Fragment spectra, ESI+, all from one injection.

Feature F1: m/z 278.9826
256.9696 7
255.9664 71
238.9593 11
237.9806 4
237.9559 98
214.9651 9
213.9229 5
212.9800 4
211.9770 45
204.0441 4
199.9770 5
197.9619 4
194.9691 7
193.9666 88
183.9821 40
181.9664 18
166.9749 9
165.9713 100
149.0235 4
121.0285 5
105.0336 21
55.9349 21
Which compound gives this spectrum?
Likely inorganic or metal-containing ion. Retention time: 186 s.

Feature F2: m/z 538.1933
435.7583 7
359.0330 7
336.6644 8
285.1124 7 C17H17O4+
278.2094 7
252.7207 6
222.0845 10
221.0810 100 C12H13O4+
213.8600 7
195.0657 17 C10H11O4+
175.0760 23 C11H11O2+
173.2254 6
161.0598 52 C10H9O2+
153.0550 8 C8H9O3+
124.9010 6
113.0235 6 C5H5O3+
97.8741 6
91.8891 6
87.9620 6
73.9450 6
60.0891 6
What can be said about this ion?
Ion formula probably C25H32NO12+. Retention time: 186 s.

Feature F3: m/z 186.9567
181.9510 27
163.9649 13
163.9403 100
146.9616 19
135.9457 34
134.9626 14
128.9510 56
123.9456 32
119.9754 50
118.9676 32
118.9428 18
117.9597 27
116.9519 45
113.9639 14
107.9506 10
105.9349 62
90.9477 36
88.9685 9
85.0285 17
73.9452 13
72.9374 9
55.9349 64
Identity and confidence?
Likely inorganic or metal-containing ion. Retention time: 185 s.

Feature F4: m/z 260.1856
243.1227 31
237.9086 6
215.1279 11 C11H19O4+ (loss of C2H7N)
197.1179 4
173.0815 7 C8H13O4+ (loss of C5H13N)
158.0534 7
157.0496 70
155.0708 4
143.0709 5 C7H11O3+
137.0968 4 C9H13O+
133.1015 4
130.0585 5
129.0549 56 C6H9O3+
127.0758 5 C7H11O2+
115.0394 7 C5H7O3+
113.0600 5 C6H9O2+
112.0479 7
111.0442 100 C6H7O2+
91.8877 3
87.0443 6 C4H7O2+
74.0968 3
69.0703 7 C5H9+
What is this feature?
Ion C13H26NO4+, likely [M+NH4]+ of C13H22O4; structure open. Retention time: 183 s.

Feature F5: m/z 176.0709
176.0709 8 precursor
146.9616 3
135.9457 4
131.0688 10
130.0655 100 C9H8N+ indolylmethyl (quinolinium)
128.9510 10
55.9349 3
Identity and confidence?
[M+H]+ of C10H9NO2, probably Indole-3-acetic acid, O=C(O)Cc1c[nH]c2ccccc12. Class: Indoles and derivatives. Retention time: 182 s.
Structure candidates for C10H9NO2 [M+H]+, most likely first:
Indole-3-acetic acid, O=C(O)Cc1c[nH]c2ccccc12: 0.78
not listed: 0.22

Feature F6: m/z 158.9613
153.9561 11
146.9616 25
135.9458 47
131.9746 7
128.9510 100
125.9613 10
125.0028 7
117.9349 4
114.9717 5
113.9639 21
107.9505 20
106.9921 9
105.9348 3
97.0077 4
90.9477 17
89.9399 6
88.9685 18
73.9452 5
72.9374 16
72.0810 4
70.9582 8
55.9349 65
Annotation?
Likely inorganic or metal-containing ion. Retention time: 183 s.

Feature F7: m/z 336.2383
274.1729 6
273.1697 41 C14H25O5+ (loss of C2H9NO)
256.1625 18
255.1591 100 C14H23O4+ (loss of C2H11NO2)
188.1002 8
187.0968 73
170.0895 4
169.0861 35 C9H13O3+
152.0789 4
151.0755 35 C9H11O2+
149.0550 3
142.0946 2
141.0914 24 C8H13O2+
124.0840 5
123.0806 59 C8H11O+
105.0700 4 C8H9+
95.0855 9 C7H11+
81.0701 8 C6H9+
79.0544 4 C6H7+
69.0701 3
Annotation?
Ion C16H34NO6+, likely [M+NH4]+ of C16H30O6; structure open. Retention time: 182 s.

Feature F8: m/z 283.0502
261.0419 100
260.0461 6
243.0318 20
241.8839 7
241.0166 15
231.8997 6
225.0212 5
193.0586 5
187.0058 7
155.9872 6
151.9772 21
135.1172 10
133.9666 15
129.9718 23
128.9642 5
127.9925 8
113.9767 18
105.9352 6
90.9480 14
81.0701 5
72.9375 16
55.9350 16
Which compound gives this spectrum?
Likely iron adduct ion: FeC11H17NO4+. Retention time: 182 s.

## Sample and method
Species: Homo sapiens
Mass spectrometer: Q Exactive
Study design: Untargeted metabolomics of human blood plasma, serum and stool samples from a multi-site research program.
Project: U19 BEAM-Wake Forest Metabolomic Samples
